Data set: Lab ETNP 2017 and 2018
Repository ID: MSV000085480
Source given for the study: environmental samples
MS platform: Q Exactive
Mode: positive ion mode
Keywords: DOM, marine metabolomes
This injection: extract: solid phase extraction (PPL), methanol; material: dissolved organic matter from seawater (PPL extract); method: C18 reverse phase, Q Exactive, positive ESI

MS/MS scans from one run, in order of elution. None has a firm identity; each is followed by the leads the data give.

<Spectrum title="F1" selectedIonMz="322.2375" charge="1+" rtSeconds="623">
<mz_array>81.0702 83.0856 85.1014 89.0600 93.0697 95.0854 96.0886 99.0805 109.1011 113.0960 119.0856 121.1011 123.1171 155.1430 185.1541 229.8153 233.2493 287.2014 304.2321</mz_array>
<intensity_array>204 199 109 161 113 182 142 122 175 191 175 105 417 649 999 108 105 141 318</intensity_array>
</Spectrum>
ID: Best ion formula, uncertain: C19H32NO3+. (p = 0.62).
Peak assignments: m/z 81.0702 C6H9+ | m/z 83.0856 C6H11+ | m/z 85.1014 C6H13+ | m/z 93.0697 C7H9+ | m/z 95.0854 C7H11+ | m/z 99.0805 C6H11O+ | m/z 109.1011 C8H13+ | m/z 113.0960 C7H13O+ | m/z 119.0856 C9H11+ | m/z 123.1171 C9H15+ | m/z 155.1430 C10H19O+ | m/z 185.1541 C11H21O2+ | m/z 287.2014 C19H27O2+ loss of H2O + NH3

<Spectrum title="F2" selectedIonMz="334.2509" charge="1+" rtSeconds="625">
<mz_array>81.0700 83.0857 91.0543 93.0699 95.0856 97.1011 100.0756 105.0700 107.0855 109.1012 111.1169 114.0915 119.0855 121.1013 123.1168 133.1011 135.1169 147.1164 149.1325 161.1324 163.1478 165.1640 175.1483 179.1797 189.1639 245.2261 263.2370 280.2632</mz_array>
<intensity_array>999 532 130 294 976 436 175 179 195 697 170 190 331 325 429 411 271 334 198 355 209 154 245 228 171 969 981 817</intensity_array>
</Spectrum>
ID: Fragments with one fitting formula: 165.1640 C12H21+, 163.1478 C12H19+, 161.1324 C12H17+, 149.1325 C11H17+, 147.1164 C11H15+, 135.1169 C10H15+, 123.1168 C9H15+, 119.0855 C9H11+, 114.0915 C6H12NO+, 111.1169 C8H15+, 109.1012 C8H13+, 107.0855 C8H11+, 105.0700 C8H9+, 100.0756 C5H10NO+, 97.1011 C7H13+, 95.0856 C7H11+, 93.0699 C7H9+, 91.0543 C7H7+, 83.0857 C6H11+, 81.0700 C6H9+.

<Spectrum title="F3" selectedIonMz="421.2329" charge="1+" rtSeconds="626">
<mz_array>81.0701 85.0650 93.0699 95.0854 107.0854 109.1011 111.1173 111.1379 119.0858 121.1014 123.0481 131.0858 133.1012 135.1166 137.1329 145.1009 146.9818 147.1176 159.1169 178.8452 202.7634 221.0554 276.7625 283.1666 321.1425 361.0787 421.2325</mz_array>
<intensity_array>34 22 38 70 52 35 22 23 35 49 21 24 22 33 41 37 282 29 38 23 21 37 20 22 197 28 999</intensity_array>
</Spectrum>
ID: Likely Tri(butoxyethyl)phosphate, CCCCOCCOP(=O)(OCCOCCCC)OCCOCCCC (C18H39O7P, [M+Na]+). Class: Organic phosphoric acids and derivatives. (p = 0.77).
Structure candidates for C18H39O7P [M+Na]+, most likely first: Tri(butoxyethyl)phosphate, CCCCOCCOP(=O)(OCCOCCCC)OCCOCCCC: 0.81 | tris[2-(2-methylpropoxy)ethyl] phosphate, CC(C)COCCOP(=O)(OCCOCC(C)C)OCCOCC(C)C: 0.11 | something else: 0.08
Peak assignments: m/z 81.0701 C6H9+ | m/z 85.0650 C5H9O+ | m/z 93.0699 C7H9+ | m/z 95.0854 C7H11+ | m/z 107.0854 C8H11+ | m/z 109.1011 C8H13+ | m/z 111.1173 C8H15+ | m/z 119.0858 C9H11+ | m/z 131.0858 C10H11+ | m/z 135.1166 C10H15+ | m/z 137.1329 C10H17+ | m/z 146.9818 C2H5NaO4P+ | m/z 147.1176 C11H15+ | m/z 221.0554 C6H15NaO5P+ | m/z 321.1425 C12H27NaO6P+ | m/z 421.2325 precursor

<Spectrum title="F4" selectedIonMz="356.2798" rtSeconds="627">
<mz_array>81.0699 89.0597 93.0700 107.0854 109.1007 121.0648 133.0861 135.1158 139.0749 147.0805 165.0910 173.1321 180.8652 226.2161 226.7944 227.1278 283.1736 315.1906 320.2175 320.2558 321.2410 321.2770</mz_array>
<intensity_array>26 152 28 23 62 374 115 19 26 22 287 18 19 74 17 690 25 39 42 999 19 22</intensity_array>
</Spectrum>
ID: Likely formula C20H34O4 ([M+NH4]+, ion C20H38NO4+). Class: Benzene and substituted derivatives. (p = 0.93).
Structure candidates for C20H34O4 [M+NH4]+, most likely first: CC(C)(C)CC(C)(C)c1ccc(OCCOCCOCCO)cc1: 0.49 | something else: 0.51
Peak assignments: m/z 109.1007 C8H13+ | m/z 121.0648 C8H9O+ | m/z 165.0910 C10H13O2+ | m/z 226.2161 C14H28NO+ | m/z 227.1278 C12H19O4+

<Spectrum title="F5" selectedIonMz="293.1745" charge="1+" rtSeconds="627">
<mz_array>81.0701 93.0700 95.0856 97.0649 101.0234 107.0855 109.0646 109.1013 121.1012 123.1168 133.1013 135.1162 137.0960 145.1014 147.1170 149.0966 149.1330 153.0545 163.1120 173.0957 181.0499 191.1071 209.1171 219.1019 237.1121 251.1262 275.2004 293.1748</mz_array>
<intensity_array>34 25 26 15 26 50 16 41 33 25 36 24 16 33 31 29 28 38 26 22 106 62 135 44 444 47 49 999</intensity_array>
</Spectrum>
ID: Best ion formula, uncertain: C17H25O4+. A better scan would help confirm this. (p = 0.85).
Peak assignments: m/z 81.0701 C6H9+ | m/z 93.0700 C7H9+ | m/z 95.0856 C7H11+ | m/z 101.0234 C4H5O3+ | m/z 107.0855 C8H11+ | m/z 109.1013 C8H13+ | m/z 123.1168 C9H15+ | m/z 135.1162 C10H15+ | m/z 147.1170 C11H15+ | m/z 149.0966 C10H13O+ | m/z 149.1330 C11H17+ | m/z 153.0545 C8H9O3+ | m/z 163.1120 C11H15O+ | m/z 173.0957 C12H13O+ | m/z 181.0499 C9H9O4+ | m/z 191.1071 C12H15O2+ | m/z 209.1171 C12H17O3+ loss of C5H8O | m/z 219.1019 C13H15O3+ loss of C4H10O | m/z 237.1121 C13H17O4+ loss of C4H8 | m/z 293.1748 precursor

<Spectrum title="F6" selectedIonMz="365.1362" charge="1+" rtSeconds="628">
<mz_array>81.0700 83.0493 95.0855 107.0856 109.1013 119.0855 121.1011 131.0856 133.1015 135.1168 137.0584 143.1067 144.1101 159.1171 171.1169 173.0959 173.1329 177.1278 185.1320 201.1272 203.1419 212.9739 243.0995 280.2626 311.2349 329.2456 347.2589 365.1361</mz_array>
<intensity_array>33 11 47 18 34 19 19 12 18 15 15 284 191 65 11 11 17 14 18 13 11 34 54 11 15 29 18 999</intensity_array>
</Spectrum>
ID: Likely formula C20H22O5 ([M+Na]+, ion C20H22NaO5+). (p = 0.87).
Peak assignments: m/z 81.0700 C6H9+ | m/z 83.0493 C5H7O+ | m/z 95.0855 C7H11+ | m/z 107.0856 C8H11+ | m/z 109.1013 C8H13+ | m/z 119.0855 C9H11+ | m/z 131.0856 C10H11+ | m/z 135.1168 C10H15+ | m/z 143.1067 C8H15O2+ | m/z 173.0959 C12H13O+ | m/z 173.1329 C13H17+ | m/z 177.1278 C12H17O+ | m/z 185.1320 C14H17+ | m/z 201.1272 C14H17O+ | m/z 243.0995 C13H16NaO3+ | m/z 365.1361 precursor

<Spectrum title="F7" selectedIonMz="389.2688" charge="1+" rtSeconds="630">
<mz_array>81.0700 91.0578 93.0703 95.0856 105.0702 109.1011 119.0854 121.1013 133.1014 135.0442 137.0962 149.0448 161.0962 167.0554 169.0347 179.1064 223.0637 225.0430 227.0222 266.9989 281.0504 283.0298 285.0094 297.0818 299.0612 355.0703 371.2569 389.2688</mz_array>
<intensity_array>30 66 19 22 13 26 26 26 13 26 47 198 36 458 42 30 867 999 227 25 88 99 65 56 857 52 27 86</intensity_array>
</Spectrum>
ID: Likely siloxane background ion. (p = 0.95)

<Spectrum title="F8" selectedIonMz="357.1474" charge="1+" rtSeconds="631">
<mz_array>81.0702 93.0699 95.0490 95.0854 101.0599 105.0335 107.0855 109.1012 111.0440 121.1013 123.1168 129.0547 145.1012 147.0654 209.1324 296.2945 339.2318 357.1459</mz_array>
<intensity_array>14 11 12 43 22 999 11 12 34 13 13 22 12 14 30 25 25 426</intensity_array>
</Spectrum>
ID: Tentative formulas, best first: C24H21O3+ (score 0.15, explains 86%); C16H25N2O5S+ (score 0.11, explains 90%).

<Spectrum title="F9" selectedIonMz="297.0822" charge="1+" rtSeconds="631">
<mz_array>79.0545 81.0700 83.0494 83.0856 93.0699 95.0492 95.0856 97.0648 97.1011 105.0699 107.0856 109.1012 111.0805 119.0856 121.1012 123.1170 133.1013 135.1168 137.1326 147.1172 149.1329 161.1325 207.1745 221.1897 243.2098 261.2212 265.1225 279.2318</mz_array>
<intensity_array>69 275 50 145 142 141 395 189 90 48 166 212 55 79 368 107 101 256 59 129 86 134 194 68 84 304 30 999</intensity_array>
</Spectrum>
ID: Fragments with one fitting formula: 97.0648 C6H9O+, 95.0856 C7H11+, 95.0492 C6H7O+, 93.0699 C7H9+, 83.0856 C6H11+, 81.0700 C6H9+, 79.0545 C6H7+.

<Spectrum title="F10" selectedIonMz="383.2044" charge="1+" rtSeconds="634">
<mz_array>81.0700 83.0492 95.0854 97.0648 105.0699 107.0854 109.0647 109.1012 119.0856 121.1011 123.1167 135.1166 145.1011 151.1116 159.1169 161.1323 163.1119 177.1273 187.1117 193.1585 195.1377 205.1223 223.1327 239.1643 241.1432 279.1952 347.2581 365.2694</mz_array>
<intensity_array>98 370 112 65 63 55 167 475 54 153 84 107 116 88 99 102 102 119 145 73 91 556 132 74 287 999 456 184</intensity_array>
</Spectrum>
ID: [M+Na]+ of C18H32O7; best candidate, uncertain: Tributyl citrate, CCCCOC(=O)CC(O)(CC(=O)OCCCC)C(=O)OCCCC. A better scan would help confirm this. (p = 0.60).
Structure candidates for C18H32O7 [M+Na]+, most likely first: Tributyl citrate, CCCCOC(=O)CC(O)(CC(=O)OCCCC)C(=O)OCCCC: 0.60 | something else: 0.40
Peak assignments: m/z 81.0700 C6H9+ | m/z 83.0492 C5H7O+ | m/z 95.0854 C7H11+ | m/z 97.0648 C6H9O+ | m/z 105.0699 C8H9+ | m/z 107.0854 C8H11+ | m/z 109.0647 C7H9O+ | m/z 109.1012 C8H13+ | m/z 119.0856 C9H11+ | m/z 123.1167 C9H15+ | m/z 135.1166 C10H15+ | m/z 151.1116 C10H15O+ | m/z 161.1323 C12H17+ | m/z 163.1119 C11H15O+ | m/z 177.1273 C12H17O+ | m/z 187.1117 C13H15O+ | m/z 193.1585 C13H21O+ | m/z 195.1377 C12H19O2+ | m/z 205.1223 C13H17O2+ | m/z 223.1327 C13H19O3+ | m/z 239.1643 C14H23O3+ | m/z 241.1432 C13H21O4+ | m/z 279.1952 C17H27O3+

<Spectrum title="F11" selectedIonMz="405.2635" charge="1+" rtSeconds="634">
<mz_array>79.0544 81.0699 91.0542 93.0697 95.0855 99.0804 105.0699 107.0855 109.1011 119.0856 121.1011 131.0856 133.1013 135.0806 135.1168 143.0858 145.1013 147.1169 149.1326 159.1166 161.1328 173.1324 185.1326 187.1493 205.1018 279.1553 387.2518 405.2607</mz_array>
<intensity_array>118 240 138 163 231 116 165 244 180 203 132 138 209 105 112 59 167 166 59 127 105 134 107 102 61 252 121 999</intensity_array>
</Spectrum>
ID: Losses from the precursor: H2O to 387.2518. Fragments with one fitting formula: 173.1324 C13H17+, 161.1328 C12H17+, 149.1326 C11H17+, 147.1169 C11H15+, 143.0858 C11H11+, 135.1168 C10H15+, 135.0806 C9H11O+, 131.0856 C10H11+, 119.0856 C9H11+, 109.1011 C8H13+, 107.0855 C8H11+, 105.0699 C8H9+, 99.0804 C6H11O+, 95.0855 C7H11+, 93.0697 C7H9+, 91.0542 C7H7+, 81.0699 C6H9+, 79.0544 C6H7+. Possible markers: 91.0542 (benzyl or tropylium).

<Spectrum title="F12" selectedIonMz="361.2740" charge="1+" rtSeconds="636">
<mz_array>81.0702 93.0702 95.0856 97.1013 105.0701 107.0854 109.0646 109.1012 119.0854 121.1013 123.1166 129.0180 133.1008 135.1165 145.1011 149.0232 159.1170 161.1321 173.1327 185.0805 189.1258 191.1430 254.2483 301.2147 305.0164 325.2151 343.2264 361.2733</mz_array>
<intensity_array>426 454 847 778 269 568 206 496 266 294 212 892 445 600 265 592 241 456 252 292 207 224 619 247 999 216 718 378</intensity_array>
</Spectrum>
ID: Likely formula C23H36O3 ([M+H]+, ion C23H37O3+). (p = 0.77).
Structure candidates for C23H36O3 [M+H]+, most likely first: Drostanolone propionate, CCC(=O)OC1CCC2C3CCC4CC(=O)C(C)CC4(C)C3CCC12C: 0.16 | 3alpha-Acetyloxy-5alpha-pregnan-20-one, CC(=O)OC1CCC2(C)C(CCC3C2CCC2(C)C(C(C)=O)CCC32)C1: 0.06 | CC(=O)OC1CCC2(C)C(CCC3C4CCC(CC=O)C4(C)CCC32)C1: 0.04 | CC(CC(=O)O)C1CCC2C3CC=C4CC(O)CCC4(C)C3CCC12C: 0.04 | something else: 0.70
Peak assignments: m/z 81.0702 C6H9+ | m/z 93.0702 C7H9+ | m/z 95.0856 C7H11+ | m/z 97.1013 C7H13+ | m/z 105.0701 C8H9+ | m/z 107.0854 C8H11+ | m/z 109.0646 C7H9O+ | m/z 109.1012 C8H13+ | m/z 119.0854 C9H11+ | m/z 123.1166 C9H15+ | m/z 135.1165 C10H15+ | m/z 149.0232 C8H5O3+ | m/z 161.1321 C12H17+ | m/z 173.1327 C13H17+ | m/z 191.1430 C13H19O+ | m/z 361.2733 precursor

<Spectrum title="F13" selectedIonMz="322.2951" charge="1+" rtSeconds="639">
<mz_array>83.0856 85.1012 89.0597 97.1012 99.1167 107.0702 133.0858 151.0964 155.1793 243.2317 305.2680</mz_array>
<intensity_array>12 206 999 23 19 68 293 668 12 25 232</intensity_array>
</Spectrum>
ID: Tentatively 2-[2-(2-undecoxyethoxy)ethoxy]ethanol, CCCCCCCCCCCOCCOCCOCCO or a related isomer (C17H36O4, [M+NH4]+). Class: Organooxygen compounds. (p = 0.69).
Structure candidates for C17H36O4 [M+NH4]+, most likely first: 2-[2-(2-undecoxyethoxy)ethoxy]ethanol, CCCCCCCCCCCOCCOCCOCCO: 0.69 | 2-[2-[2-(9-methyldecoxy)ethoxy]ethoxy]ethanol, CC(C)CCCCCCCCOCCOCCOCCO: 0.07 | something else: 0.24
Peak assignments: m/z 85.1012 C6H13+ | m/z 107.0702 C4H11O3+ | m/z 151.0964 C6H15O4+ | m/z 305.2680 C17H37O4+ loss of NH3

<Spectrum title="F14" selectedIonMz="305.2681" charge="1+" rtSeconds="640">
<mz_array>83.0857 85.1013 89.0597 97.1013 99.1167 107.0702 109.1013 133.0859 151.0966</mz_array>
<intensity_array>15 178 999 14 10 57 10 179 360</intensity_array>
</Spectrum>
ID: [M+H]+ of C17H36O4; probably 2-[2-(2-undecoxyethoxy)ethoxy]ethanol, CCCCCCCCCCCOCCOCCOCCO or a near isomer. Class: Organooxygen compounds. (p = 0.71).
Structure candidates for C17H36O4 [M+H]+, most likely first: 2-[2-(2-undecoxyethoxy)ethoxy]ethanol, CCCCCCCCCCCOCCOCCOCCO: 0.71 | 2-[2-[2-(8-methyldecoxy)ethoxy]ethoxy]ethanol, CCC(C)CCCCCCCOCCOCCOCCO: 0.03 | something else: 0.26
Peak assignments: m/z 85.1013 C6H13+ | m/z 107.0702 C4H11O3+ | m/z 151.0966 C6H15O4+

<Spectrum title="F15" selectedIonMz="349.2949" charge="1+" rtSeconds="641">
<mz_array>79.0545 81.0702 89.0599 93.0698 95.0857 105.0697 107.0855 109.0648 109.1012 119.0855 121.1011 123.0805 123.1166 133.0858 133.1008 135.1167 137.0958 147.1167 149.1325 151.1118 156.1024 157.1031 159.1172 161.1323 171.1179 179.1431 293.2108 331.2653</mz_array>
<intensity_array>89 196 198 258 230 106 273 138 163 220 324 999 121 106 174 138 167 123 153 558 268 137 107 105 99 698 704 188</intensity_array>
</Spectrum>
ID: Likely formula C19H40O5 ([M+H]+, ion C19H41O5+). Class: Organooxygen compounds. A better scan would help confirm this. (p = 0.92).
Structure candidates for C19H40O5 [M+H]+, most likely first: 2-[2-[2-(2-undecoxyethoxy)ethoxy]ethoxy]ethanol, CCCCCCCCCCCOCCOCCOCCOCCO: 0.42 | something else: 0.58
Peak assignments: m/z 79.0545 C6H7+ | m/z 81.0702 C6H9+ | m/z 93.0698 C7H9+ | m/z 95.0857 C7H11+ | m/z 105.0697 C8H9+ | m/z 107.0855 C8H11+ | m/z 109.0648 C7H9O+ | m/z 109.1012 C8H13+ | m/z 119.0855 C9H11+ | m/z 123.0805 C8H11O+ | m/z 123.1166 C9H15+ | m/z 135.1167 C10H15+ | m/z 137.0958 C9H13O+ | m/z 147.1167 C11H15+ | m/z 149.1325 C11H17+ | m/z 151.1118 C10H15O+ | m/z 161.1323 C12H17+ | m/z 179.1431 C12H19O+

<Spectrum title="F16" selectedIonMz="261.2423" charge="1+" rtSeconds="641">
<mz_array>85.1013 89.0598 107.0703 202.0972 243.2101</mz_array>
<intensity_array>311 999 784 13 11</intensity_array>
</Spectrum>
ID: [M+H]+ of C15H32O3; probably 2-(2-undecoxyethoxy)ethanol, CCCCCCCCCCCOCCOCCO or a near isomer. Class: Organooxygen compounds. (p = 0.72).
Structure candidates for C15H32O3 [M+H]+, most likely first: 2-(2-undecoxyethoxy)ethanol, CCCCCCCCCCCOCCOCCO: 0.72 | something else: 0.28
Peak assignments: m/z 85.1013 C6H13+ | m/z 107.0703 C4H11O3+

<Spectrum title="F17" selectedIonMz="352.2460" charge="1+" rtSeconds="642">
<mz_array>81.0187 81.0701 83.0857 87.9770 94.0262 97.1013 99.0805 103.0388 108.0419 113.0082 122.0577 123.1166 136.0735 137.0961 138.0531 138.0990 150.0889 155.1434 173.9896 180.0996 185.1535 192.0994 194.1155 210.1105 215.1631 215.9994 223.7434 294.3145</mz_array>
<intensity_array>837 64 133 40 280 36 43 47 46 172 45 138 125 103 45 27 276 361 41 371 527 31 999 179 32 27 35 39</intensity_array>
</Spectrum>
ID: Likely formula C18H35NO4 ([M+Na]+, ion C18H35NNaO4+). (p = 0.71).
Structure candidates for C18H35NO4 [M+Na]+, most likely first: CCCCCCCCC1OOC(CCCCCCCC(N)=O)O1 (in silico): 0.19 | something else: 0.81
Peak assignments: m/z 81.0187 CH5O4+ | m/z 81.0701 C6H9+ | m/z 83.0857 C6H11+ | m/z 94.0262 C3H5NNaO+ | m/z 99.0805 C6H11O+ | m/z 103.0388 C4H7O3+ | m/z 108.0419 C4H7NNaO+ | m/z 122.0577 C5H9NNaO+ | m/z 123.1166 C9H15+ | m/z 136.0735 C6H11NNaO+ | m/z 137.0961 C9H13O+ | m/z 138.0531 C5H9NNaO2+ | m/z 150.0889 C7H13NNaO+ | m/z 155.1434 C10H19O+ | m/z 180.0996 C8H15NNaO2+ | m/z 185.1535 C11H21O2+ | m/z 194.1155 C9H17NNaO2+ | m/z 210.1105 C9H17NNaO3+

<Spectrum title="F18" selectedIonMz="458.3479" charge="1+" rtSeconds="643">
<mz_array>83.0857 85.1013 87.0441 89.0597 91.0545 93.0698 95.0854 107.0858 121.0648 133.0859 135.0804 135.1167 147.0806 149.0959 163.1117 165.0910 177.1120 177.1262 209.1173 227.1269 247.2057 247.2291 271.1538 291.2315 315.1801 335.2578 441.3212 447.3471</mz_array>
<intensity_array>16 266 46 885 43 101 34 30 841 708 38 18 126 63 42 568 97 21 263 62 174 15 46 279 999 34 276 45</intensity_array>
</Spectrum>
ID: Tentatively CCCCCCCCCc1ccc(OCCOCCOCCOCCOCCO)cc1 or a related isomer (C25H44O6, [M+NH4]+). Class: Benzene and substituted derivatives. (p = 0.51).
Structure candidates for C25H44O6 [M+NH4]+, most likely first: CCCCCCC(C)(C)c1ccc(OCCOCCOCCOCCOCCO)cc1: 0.28 | CCCCCCCCCc1ccc(OCCOCCOCCOCCOCCO)cc1: 0.14 | something else: 0.58
Peak assignments: m/z 85.1013 C6H13+ | m/z 87.0441 C4H7O2+ | m/z 91.0545 C7H7+ | m/z 93.0698 C7H9+ | m/z 121.0648 C8H9O+ | m/z 147.0806 C10H11O+ | m/z 149.0959 C10H13O+ | m/z 163.1117 C11H15O+ | m/z 165.0910 C10H13O2+ | m/z 209.1173 C12H17O3+ | m/z 227.1269 C12H19O4+ | m/z 247.2057 C17H27O+ | m/z 271.1538 C14H23O5+ | m/z 315.1801 C16H27O6+ | m/z 441.3212 C25H45O6+ loss of NH3

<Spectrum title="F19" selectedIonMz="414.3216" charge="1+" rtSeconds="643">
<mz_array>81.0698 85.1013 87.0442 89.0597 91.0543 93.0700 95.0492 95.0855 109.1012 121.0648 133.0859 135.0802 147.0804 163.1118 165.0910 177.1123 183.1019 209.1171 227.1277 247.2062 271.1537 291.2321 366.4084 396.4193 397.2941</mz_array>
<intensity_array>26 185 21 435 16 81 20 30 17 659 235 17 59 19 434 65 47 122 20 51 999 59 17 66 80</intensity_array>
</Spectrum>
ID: Likely formula C23H40O5 ([M+NH4]+, ion C23H44NO5+). (p = 1.00).
Structure candidates for C23H40O5 [M+NH4]+, most likely first: CCCCCCC(C)(C)c1ccc(OCCOCCOCCOCCO)cc1: 0.30 | something else: 0.70
Peak assignments: m/z 85.1013 C6H13+ | m/z 93.0700 C7H9+ | m/z 121.0648 C8H9O+ | m/z 147.0804 C10H11O+ | m/z 165.0910 C10H13O2+ | m/z 183.1019 C10H15O3+ | m/z 209.1171 C12H17O3+ | m/z 271.1537 C14H23O5+ | m/z 397.2941 C23H41O5+ loss of NH3
